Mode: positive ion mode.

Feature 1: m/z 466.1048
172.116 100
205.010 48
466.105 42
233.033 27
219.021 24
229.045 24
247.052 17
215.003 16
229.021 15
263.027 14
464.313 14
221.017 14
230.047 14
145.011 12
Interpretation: Mass differences fit C8H13NO5 to 263.027. Observed at 13.1 min.

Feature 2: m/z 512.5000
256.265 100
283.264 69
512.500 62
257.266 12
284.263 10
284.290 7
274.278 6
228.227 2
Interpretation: The ion is C32H66NO3+. A better scan would help confirm this. Observed at 10.7 min.

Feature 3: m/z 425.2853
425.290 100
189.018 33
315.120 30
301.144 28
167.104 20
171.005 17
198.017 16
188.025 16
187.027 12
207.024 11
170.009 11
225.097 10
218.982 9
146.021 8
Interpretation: Small ions: 170.009 C6H4NO5+. Observed at 10.4 min.

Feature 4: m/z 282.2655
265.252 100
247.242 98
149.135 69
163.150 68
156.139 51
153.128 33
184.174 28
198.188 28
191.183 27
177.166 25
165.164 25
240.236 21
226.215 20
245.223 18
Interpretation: No confident match or formula. Observed at 11.4 min.

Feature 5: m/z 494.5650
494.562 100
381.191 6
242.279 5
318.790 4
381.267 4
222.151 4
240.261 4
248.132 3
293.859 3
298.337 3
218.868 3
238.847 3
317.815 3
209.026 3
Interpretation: Ion formula probably C34H72N+. Observed at 11.6 min.

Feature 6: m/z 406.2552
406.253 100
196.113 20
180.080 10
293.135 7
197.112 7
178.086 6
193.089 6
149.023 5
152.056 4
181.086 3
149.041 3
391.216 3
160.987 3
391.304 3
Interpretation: Formula candidates: C18H36N3O7+ (score 0.13, explains 72%). Observed at 11.6 min.

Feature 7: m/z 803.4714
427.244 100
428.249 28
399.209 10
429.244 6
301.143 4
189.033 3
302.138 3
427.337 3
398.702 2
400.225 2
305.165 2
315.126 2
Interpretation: Ion formula probably C46H68NaO10+. (p = 0.66). Observed at 10.0 min.
Peaks:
- 301.143 C18H21O4+

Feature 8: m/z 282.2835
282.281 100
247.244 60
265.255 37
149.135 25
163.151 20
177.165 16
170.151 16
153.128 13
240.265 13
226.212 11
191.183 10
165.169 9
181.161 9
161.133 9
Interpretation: No annotation. Observed at 14.5 min.

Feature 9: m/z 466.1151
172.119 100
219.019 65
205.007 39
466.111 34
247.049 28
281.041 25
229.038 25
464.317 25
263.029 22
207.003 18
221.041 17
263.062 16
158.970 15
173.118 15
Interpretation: Small ions: 173.118 C9H17O3+, 172.119 C6H14N5O+. Observed at 12.7 min.

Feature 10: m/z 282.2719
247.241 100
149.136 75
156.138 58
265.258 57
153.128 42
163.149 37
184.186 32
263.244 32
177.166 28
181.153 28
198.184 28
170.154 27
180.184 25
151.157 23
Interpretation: Not annotated. Observed at 13.0 min.

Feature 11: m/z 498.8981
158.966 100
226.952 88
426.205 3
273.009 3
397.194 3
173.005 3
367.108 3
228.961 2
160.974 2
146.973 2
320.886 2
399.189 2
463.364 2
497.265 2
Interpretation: Reads as inorganic or metal-containing ion. (p = 0.80). Observed at 14.6 min.

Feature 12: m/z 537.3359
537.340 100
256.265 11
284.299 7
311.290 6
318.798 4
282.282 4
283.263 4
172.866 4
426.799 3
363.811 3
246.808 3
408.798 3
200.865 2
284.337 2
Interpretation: Ion formula probably C28H50NaO8+. The call may need more than this one scan. Observed at 11.5 min.

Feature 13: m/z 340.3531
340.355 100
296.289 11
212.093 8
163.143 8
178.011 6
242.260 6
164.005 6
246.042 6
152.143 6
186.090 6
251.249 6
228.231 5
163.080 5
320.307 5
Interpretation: No confident match or formula. Observed at 12.4 min.

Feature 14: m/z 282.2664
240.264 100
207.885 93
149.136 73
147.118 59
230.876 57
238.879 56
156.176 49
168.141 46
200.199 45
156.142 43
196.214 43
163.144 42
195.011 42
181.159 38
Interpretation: Not annotated. Observed at 11.0 min.

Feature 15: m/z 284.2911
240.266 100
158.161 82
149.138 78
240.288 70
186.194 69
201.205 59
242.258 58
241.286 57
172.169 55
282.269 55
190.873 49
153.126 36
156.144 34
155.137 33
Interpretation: Mass differences fit HNCO to 241.286. Observed at 10.8 min.

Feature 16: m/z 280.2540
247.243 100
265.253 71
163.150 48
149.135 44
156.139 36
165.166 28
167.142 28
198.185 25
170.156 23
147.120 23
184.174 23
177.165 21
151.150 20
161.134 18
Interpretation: Not annotated. Observed at 11.6 min.

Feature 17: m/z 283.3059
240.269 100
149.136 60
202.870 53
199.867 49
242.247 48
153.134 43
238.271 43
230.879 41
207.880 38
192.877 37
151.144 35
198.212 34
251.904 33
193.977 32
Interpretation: Unassigned. Observed at 11.0 min.

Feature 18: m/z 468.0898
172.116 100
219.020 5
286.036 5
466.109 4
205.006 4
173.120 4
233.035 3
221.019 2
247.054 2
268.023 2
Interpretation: Tentatively Cc1ccc2[nH]c(C)c(CCNC(=O)c3cc(S(=O)(=O)N(C)C)c(Cl)cc3Cl)c2c1 or a related isomer (C21H23Cl2N3O3S, [M+H]+). (p = 0.61). Observed at 12.6 min.
Peaks:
- 172.116 C9H18NS+
Chance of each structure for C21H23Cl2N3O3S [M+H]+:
- Cc1ccc2[nH]c(C)c(CCNC(=O)c3cc(S(=O)(=O)N(C)C)c(Cl)cc3Cl)c2c1, p=15%
- not listed, p=85%

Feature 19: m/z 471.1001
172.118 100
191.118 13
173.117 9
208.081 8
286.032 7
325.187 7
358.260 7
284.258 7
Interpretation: Formula candidates: C14H21N6NaO9P+ (score 0.39, explains 73%). Small ions: 172.118 C6H14N5O+. Observed at 10.6 min.

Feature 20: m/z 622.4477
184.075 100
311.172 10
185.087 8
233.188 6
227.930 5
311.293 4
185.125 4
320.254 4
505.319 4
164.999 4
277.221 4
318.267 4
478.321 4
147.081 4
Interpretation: Tentatively the lipid PC 24:0 (C32H65NO8P, [M]+). (p = 0.56). Observed at 10.7 min.
Peaks:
- 311.293 C20H39O2+
- 184.075 C12H10NO+

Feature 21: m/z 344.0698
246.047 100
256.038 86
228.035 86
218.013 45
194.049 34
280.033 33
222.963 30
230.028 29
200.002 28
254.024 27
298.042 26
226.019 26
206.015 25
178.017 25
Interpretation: Formula candidates: C16H14N3O4S+ (score 0.73, explains 82%). The first would be C16H13N3O4S as [M+H]+. Assuming C16H14N3O4S+: fragments: 256.038 C9H10N3O4S+, 254.024 C9H8N3O4S+, 230.028 C12H8NO2S+, 200.002 C7H6NO4S+, 178.017 C5H8NO4S+. Observed at 11.7 min.

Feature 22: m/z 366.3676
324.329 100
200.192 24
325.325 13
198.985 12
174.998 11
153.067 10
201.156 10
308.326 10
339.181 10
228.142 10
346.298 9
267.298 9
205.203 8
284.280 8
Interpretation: Not annotated. Observed at 12.4 min.

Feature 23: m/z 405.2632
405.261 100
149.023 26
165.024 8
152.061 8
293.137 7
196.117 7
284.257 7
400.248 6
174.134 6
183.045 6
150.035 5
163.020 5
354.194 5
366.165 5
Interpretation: Ion formula probably C24H37O5+. Observed at 11.0 min.

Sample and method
Organism or sample type: Pseudomonas psychrophila
Study design: Pseudomonas psychrophila JB418 was grown on 10% cheese curd agar and extracted with acetonitrile for LC-MS/MS. Individual biological replicates, a pooled replicate, medium controls and solvent blanks were analysed.
Sample: extract: acetonitrile; strain: JB418; medium: 10% cheese curd agar; method: Bruker compact qTOF, 90% methanol
Project: 20200311 Pseudomonas psychrophila sp JB418 MS2
Tags: Pseudomonas psychrophila
Accession: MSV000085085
